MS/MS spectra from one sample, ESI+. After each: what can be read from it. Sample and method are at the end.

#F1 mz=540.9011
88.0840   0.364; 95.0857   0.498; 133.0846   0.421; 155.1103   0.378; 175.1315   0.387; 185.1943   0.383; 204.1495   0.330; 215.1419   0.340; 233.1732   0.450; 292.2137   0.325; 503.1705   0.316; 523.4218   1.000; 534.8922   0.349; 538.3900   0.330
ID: Small ions: 95.0857 C7H11+. Formula: undetermined. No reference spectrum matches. tR 443 s.

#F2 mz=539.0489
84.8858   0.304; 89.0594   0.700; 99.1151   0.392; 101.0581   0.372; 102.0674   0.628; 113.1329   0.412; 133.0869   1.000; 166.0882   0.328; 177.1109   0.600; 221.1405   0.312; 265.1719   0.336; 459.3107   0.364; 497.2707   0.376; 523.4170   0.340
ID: Small ions: 113.1329 C8H17+, 89.0594 C4H9O2+. Often a marker: 89.0594 (polyethylene glycol unit); isomers are possible. Formula: undetermined. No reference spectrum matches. tR 461 s.

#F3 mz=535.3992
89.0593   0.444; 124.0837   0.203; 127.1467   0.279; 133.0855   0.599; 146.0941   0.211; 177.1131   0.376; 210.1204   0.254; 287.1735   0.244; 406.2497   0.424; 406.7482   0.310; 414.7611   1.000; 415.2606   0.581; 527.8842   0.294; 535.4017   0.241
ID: Small ions: 127.1467 C9H19+, 89.0593 C4H9O2+. Often a marker: 89.0593 (polyethylene glycol unit); isomers are possible. Formula: undetermined. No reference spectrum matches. tR 478 s.

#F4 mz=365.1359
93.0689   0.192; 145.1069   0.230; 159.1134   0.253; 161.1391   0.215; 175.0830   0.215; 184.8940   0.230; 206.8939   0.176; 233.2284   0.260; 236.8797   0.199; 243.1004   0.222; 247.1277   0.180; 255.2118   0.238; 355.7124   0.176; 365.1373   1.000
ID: Small ions: 161.1391 C6H17N4O+, 145.1069 C5H13N4O+. Formula: undetermined. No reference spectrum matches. tR 492 s.

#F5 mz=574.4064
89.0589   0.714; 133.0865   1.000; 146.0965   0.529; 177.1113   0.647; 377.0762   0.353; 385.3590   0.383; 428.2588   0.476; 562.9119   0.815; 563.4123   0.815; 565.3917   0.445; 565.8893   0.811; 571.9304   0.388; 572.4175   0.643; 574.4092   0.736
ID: Small ions: 146.0965 C10H12N+, 89.0589 C4H9O2+. Often a marker: 89.0589 (polyethylene glycol unit); isomers are possible. Formula: undetermined. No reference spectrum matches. tR 515 s.

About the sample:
Species: Homo sapiens
Instrument: maXis
Clinical group: healthy
Time: week 9
Method: C18 positive ESI, maXis Q-TOF
Material: skin swab, Arm
Treatment: personal products resumed
Project: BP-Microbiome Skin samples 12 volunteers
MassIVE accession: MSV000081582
